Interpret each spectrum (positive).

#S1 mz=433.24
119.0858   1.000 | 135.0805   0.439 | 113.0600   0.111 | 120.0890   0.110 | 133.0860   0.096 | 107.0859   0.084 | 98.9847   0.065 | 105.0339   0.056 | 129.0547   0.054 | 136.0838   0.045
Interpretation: Low-mass fragments fit 119.0858 C9H11+, 113.0600 C6H9O2+, 107.0859 C8H11+. Elutes at 18.6 min.

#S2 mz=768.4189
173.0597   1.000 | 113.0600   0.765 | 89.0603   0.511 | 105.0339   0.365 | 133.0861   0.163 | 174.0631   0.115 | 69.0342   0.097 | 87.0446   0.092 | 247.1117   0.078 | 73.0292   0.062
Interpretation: Low-mass fragments fit 113.0600 C6H9O2+, 89.0603 C4H9O2+, 87.0446 C4H7O2+, 73.0292 C3H5O2+, 69.0342 C4H5O+. Possible markers: 89.0603 (polyethylene glycol unit). Elutes at 18.6 min.

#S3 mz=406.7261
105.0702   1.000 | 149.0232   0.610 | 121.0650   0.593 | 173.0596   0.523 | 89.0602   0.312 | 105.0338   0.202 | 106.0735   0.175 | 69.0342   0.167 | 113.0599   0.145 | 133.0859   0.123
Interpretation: Low-mass fragments fit 113.0599 C6H9O2+, 105.0702 C8H9+, 89.0602 C4H9O2+, 69.0342 C4H5O+. Possible markers: 89.0602 (polyethylene glycol unit). Elutes at 18.5 min.

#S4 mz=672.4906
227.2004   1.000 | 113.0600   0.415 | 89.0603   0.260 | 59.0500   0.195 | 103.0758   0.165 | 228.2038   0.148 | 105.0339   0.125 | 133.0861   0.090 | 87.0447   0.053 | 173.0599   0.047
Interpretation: Low-mass fragments fit 113.0600 C6H9O2+, 103.0758 C5H11O2+, 89.0603 C4H9O2+, 87.0447 C4H7O2+, 59.0500 C3H7O+. Possible markers: 89.0603 (polyethylene glycol unit). Elutes at 18.8 min.

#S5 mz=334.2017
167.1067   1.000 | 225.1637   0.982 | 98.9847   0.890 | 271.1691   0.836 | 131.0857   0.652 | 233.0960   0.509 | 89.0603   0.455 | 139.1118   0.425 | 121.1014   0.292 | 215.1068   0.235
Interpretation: Low-mass fragments fit 131.0857 C10H11+, 121.1014 C9H13+, 89.0603 C4H9O2+. Possible markers: 89.0603 (polyethylene glycol unit). Elutes at 18.9 min.

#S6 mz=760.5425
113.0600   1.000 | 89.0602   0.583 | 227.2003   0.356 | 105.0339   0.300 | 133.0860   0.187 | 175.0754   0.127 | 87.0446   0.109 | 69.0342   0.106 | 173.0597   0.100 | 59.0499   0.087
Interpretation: Low-mass fragments fit 113.0600 C6H9O2+, 89.0602 C4H9O2+, 87.0446 C4H7O2+, 69.0342 C4H5O+, 59.0499 C3H7O+. Possible markers: 89.0602 (polyethylene glycol unit). Elutes at 18.7 min.

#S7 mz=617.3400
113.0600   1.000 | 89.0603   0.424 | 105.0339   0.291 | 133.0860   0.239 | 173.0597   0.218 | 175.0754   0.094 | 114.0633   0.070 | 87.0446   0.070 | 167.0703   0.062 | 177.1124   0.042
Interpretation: Low-mass fragments fit 113.0600 C6H9O2+, 89.0603 C4H9O2+, 87.0446 C4H7O2+. Possible markers: 89.0603 (polyethylene glycol unit). Elutes at 18.6 min.

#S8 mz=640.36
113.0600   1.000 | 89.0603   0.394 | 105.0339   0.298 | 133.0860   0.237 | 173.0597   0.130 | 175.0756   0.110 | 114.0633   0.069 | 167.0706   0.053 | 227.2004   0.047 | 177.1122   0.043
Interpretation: Low-mass fragments fit 113.0600 C6H9O2+, 89.0603 C4H9O2+. Possible markers: 89.0603 (polyethylene glycol unit). Elutes at 18.8 min.

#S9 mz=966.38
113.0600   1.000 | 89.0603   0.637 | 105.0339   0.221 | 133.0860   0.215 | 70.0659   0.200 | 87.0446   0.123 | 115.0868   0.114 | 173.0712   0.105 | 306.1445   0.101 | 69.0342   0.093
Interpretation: Low-mass fragments fit 115.0868 C5H11N2O+, 113.0600 C6H9O2+, 89.0603 C4H9O2+, 87.0446 C4H7O2+, 70.0659 C4H8N+, 69.0342 C4H5O+. Possible markers: 89.0603 (polyethylene glycol unit), 70.0659 (proline immonium). Elutes at 18.6 min.

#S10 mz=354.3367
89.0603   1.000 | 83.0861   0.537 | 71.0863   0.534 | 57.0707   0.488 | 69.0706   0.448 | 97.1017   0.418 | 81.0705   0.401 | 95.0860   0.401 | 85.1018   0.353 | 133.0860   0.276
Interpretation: Low-mass fragments fit 97.1017 C7H13+, 95.0860 C7H11+, 89.0603 C4H9O2+, 85.1018 C6H13+, 83.0861 C6H11+, 81.0705 C6H9+, 71.0863 C5H11+, 69.0706 C5H9+, 57.0707 C4H9+. Possible markers: 89.0603 (polyethylene glycol unit). Elutes at 18.8 min.

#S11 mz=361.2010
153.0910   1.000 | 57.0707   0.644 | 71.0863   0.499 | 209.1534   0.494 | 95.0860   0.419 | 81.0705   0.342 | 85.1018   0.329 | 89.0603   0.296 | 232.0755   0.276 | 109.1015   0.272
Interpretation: Low-mass fragments fit 109.1015 C8H13+, 95.0860 C7H11+, 89.0603 C4H9O2+, 85.1018 C6H13+, 81.0705 C6H9+, 71.0863 C5H11+, 57.0707 C4H9+. Possible markers: 89.0603 (polyethylene glycol unit). Elutes at 18.8 min.

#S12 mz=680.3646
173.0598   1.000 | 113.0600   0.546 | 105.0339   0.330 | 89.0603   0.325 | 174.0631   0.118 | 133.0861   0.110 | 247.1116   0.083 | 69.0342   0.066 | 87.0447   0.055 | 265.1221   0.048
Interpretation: Low-mass fragments fit 113.0600 C6H9O2+, 89.0603 C4H9O2+, 87.0447 C4H7O2+, 69.0342 C4H5O+. Possible markers: 89.0603 (polyethylene glycol unit). Elutes at 18.7 min.

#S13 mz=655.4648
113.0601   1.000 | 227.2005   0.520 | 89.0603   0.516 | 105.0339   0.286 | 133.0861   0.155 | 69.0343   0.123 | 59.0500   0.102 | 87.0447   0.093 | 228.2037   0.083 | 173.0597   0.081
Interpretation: Low-mass fragments fit 113.0601 C6H9O2+, 89.0603 C4H9O2+, 87.0447 C4H7O2+, 69.0343 C4H5O+, 59.0500 C3H7O+. Possible markers: 89.0603 (polyethylene glycol unit). Elutes at 18.9 min.

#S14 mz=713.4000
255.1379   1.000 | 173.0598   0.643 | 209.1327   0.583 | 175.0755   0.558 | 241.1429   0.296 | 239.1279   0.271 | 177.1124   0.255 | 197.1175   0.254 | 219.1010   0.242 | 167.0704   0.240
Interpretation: Not annotated. Elutes at 18.6 min.

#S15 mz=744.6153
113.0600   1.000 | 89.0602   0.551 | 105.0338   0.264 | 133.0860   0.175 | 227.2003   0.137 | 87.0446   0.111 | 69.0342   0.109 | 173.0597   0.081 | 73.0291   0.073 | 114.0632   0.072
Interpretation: Low-mass fragments fit 113.0600 C6H9O2+, 89.0602 C4H9O2+, 87.0446 C4H7O2+, 73.0291 C3H5O2+, 69.0342 C4H5O+. Possible markers: 89.0602 (polyethylene glycol unit). Elutes at 18.8 min.

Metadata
Source: Theonella swinhoei
Instrument: Q Exactive
Study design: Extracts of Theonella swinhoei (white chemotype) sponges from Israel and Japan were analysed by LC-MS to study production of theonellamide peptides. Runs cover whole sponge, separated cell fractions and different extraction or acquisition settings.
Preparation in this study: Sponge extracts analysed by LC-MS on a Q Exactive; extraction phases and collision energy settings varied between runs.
Study: Theonella swinhoei (white chemotype)
